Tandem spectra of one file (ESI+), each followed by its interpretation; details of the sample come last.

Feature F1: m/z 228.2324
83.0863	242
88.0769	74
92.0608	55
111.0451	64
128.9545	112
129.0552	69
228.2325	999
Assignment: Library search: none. No confident formula. Low-mass fragments fit 83.0863 C6H11+. Retention 1842 s.

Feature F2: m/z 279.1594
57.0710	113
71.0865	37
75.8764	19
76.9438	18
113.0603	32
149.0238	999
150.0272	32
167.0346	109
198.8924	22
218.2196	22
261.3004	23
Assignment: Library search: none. No confident formula. Retention 1800 s.

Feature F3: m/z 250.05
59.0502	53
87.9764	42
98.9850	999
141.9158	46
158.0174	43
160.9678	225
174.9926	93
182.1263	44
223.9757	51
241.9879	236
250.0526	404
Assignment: Likely inorganic or metal-containing ion. Retention 1412 s.

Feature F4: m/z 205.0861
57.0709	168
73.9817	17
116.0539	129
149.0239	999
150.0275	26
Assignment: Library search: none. No confident formula. Retention 1804 s.

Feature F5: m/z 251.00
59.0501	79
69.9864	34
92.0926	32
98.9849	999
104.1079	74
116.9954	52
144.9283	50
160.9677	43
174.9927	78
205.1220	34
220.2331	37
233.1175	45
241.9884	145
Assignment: Likely inorganic or metal-containing ion. Retention 1300 s.

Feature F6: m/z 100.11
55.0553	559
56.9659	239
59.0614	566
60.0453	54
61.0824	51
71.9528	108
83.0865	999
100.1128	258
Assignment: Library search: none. No confident formula. Retention 1810 s.

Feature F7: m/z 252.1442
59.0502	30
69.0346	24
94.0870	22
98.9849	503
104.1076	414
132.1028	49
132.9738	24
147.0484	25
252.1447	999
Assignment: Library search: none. No confident formula. Low-mass fragments fit 132.1028 C6H14NO2+, 104.1076 C5H14NO+. Retention 1287 s.

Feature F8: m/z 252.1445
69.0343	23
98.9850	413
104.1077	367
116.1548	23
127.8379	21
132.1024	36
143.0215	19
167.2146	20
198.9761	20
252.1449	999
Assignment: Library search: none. No confident formula. Low-mass fragments fit 132.1024 C6H14NO2+, 104.1077 C5H14NO+, 69.0343 C4H5O+. Retention 1820 s.

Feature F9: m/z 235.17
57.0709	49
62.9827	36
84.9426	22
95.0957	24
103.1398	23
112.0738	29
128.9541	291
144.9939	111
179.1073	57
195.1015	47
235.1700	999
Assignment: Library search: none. No confident formula. Low-mass fragments fit 57.0709 C4H9+. Retention 1369 s.

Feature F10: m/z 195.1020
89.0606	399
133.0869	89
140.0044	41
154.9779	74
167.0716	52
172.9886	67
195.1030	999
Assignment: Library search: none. No confident formula. Low-mass fragments fit 167.0716 C9H11O3+, 133.0869 C6H13O3+, 89.0606 C4H9O2+. Retention 1372 s.

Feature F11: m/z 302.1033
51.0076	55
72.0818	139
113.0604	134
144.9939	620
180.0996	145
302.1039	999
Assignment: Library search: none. No confident formula. Low-mass fragments fit 113.0604 C6H9O2+, 72.0818 C4H10N+. Retention 1908 s.

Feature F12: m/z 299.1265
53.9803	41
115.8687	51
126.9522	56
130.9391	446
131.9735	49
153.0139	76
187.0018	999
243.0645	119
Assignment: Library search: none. No confident formula. Retention 1886 s.

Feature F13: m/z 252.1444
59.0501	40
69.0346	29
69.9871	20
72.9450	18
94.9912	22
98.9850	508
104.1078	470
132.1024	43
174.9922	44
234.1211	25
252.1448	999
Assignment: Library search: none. No confident formula. Low-mass fragments fit 132.1024 C6H14NO2+, 104.1078 C5H14NO+, 59.0501 C3H7O+. Retention 1626 s.

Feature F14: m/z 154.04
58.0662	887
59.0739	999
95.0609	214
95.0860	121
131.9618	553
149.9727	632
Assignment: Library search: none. No confident formula. Retention 1792 s.

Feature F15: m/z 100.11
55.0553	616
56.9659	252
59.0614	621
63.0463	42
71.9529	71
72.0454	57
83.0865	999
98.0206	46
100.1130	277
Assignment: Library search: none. No confident formula. Retention 1767 s.

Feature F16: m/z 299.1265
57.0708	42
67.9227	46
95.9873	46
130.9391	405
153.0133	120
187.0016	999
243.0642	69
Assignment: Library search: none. No confident formula. Retention 1772 s.

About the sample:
Sample origin: Bradyrhizobium
MS platform: Q Exactive
Preparation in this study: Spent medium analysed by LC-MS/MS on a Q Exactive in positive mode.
Method: Q Exactive, positive mode, LC-MS/MS
Treatment: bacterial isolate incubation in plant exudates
Strain: URHA0013
Material: spent medium
Dataset: Avena isolates exudates uptake
